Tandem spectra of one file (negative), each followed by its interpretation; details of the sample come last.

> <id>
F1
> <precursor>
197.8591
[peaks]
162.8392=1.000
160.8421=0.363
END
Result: Likely inorganic or metal-containing ion. A better scan would help confirm this. The spectrum may be mixed. Eluted at 6.7 min. Collision energy 57.

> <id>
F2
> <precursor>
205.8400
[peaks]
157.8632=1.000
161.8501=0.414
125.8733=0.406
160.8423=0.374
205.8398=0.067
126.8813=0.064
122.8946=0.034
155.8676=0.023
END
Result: Likely inorganic or metal-containing ion. Eluted at 6.7 min. Collision energy 57.

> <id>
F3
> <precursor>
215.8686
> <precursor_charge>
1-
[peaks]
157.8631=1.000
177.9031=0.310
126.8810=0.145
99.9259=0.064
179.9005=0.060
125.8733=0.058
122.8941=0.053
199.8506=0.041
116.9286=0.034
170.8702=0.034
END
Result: Likely inorganic or metal-containing ion. Eluted at 6.8 min. Collision energy 57.

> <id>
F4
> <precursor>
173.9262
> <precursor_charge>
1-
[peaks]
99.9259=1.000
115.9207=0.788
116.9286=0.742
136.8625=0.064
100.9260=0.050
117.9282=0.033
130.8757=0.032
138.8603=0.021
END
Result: Likely metal adduct ion. Eluted at 6.8 min. Collision energy 57.

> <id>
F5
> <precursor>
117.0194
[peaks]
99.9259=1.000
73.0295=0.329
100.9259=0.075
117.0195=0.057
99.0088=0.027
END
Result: Likely Succinic acid, O=C(O)CCC(=O)O (C4H6O4, [M-H]-). The spectrum may be mixed. Eluted at 6.8 min. Collision energy 57.

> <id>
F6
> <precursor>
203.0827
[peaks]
116.0506=1.000 = C8H6N- (*c1c[nH]c2ccccc12)
203.0827=0.858 = precursor
99.9257=0.478
74.0248=0.228 = C2H4NO2- glycinate
142.0662=0.221 = C10H8N- (CH3NO2 lost)
72.0093=0.159 = C2H2NO2-
155.8681=0.152
115.9208=0.127
159.0929=0.113 = C10H11N2- (CO2 lost)
158.8473=0.073
116.9284=0.052
54.9258=0.046
END
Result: Likely Tryptophan, NC(Cc1c[nH]c2ccccc12)C(=O)O (C11H12N2O2, [M-H]-). Likely class: Indoles and derivatives. Eluted at 6.8 min. Collision energy 57.
Chance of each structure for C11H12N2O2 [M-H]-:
- 0.78 Tryptophan, NC(Cc1c[nH]c2ccccc12)C(=O)O
- 0.22 not listed

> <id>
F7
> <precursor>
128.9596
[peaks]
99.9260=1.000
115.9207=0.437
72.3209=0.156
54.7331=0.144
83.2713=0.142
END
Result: Likely inorganic or metal-containing ion. Eluted at 6.8 min. Collision energy 57.

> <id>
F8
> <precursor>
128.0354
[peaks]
128.0354=1.000 = precursor
82.0295=0.041 = C4H4NO- (CH2O2 lost)
68.7259=0.026
END
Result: The ion is C5H6NO3-. A better scan would help confirm this. Eluted at 6.8 min. Collision energy 57.

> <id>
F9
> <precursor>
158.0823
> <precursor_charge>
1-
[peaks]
158.0823=1.000 = precursor
114.0926=0.150 = C6H12NO- (CO2 lost)
68.5224=0.053
93.5751=0.045
END
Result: C7H12NO3-; most likely C7H13NO3 as [M-H]-. No structure assigned. Likely class: Carboxylic acids and derivatives. A better scan would help confirm this. Eluted at 6.8 min. Collision energy 57.
Chance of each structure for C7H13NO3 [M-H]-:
- 0.39 2-methylbutyrylglycine, CCC(C)C(=O)NCC(=O)O
- 0.05 Isovalerylglycine, CC(C)CC(=O)NCC(=O)O
- 0.03 Gly-C5:0, CCCCC(=O)NCC(=O)O
- 0.53 not listed

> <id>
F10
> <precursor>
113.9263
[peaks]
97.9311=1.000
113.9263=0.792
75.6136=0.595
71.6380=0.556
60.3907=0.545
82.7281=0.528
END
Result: Likely inorganic or metal-containing ion. A better scan would help confirm this. Eluted at 6.8 min. Collision energy 57.

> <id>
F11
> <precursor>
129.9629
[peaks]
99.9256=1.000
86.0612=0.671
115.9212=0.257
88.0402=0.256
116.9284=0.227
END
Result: Likely inorganic or metal-containing ion. The spectrum may be mixed. Eluted at 6.8 min. Collision energy 57.

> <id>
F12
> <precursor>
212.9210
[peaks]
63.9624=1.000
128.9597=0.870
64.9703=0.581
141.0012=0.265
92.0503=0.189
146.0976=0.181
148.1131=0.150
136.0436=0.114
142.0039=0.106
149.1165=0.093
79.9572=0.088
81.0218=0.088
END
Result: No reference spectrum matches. No confident formula. Eluted at 6.8 min. Collision energy 57.

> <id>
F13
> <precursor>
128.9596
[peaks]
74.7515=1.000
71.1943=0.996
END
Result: Likely inorganic or metal-containing ion. A better scan would help confirm this. Eluted at 6.9 min. Collision energy 57.

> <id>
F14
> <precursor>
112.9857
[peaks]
68.9958=1.000 = CF3- (CO2 lost)
105.9202=0.113
75.7955=0.102
67.5845=0.099
END
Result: [M-H]- of C2HF3O2; best candidate, uncertain: Trifluoroacetic acid, O=C(O)C(F)(F)F. Eluted at 6.9 min. Collision energy 57.
Chance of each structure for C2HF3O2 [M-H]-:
- 0.51 Trifluoroacetic acid, O=C(O)C(F)(F)F
- 0.06 2,2-difluoro-2-hydroxyacetyl fluoride, O=C(F)C(O)(F)F
- 0.03 3,3,4-trifluorodioxetane, FC1OOC1(F)F
- 0.40 not listed

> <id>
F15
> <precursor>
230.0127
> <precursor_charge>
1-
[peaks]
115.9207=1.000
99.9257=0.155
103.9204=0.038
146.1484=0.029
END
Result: Likely inorganic or metal-containing ion. Eluted at 6.9 min. Collision energy 57.

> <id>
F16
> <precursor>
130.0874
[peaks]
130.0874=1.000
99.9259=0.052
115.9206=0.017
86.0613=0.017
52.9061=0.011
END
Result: C6H12NO2-; most likely C6H13NO2 as [M-H]-. No structure assigned. Eluted at 6.9 min. Collision energy 57.

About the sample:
Species named by the depositors: Eggerthella lenta
Acquired on: Thermo Q Exactive HF hybrid Orbitrap
Sample metadata: sample: HR_c_TP4i_2; arg group: HR; strain: c; time: 56; material: Bacterial culture supernatant; time point: TP4
Project: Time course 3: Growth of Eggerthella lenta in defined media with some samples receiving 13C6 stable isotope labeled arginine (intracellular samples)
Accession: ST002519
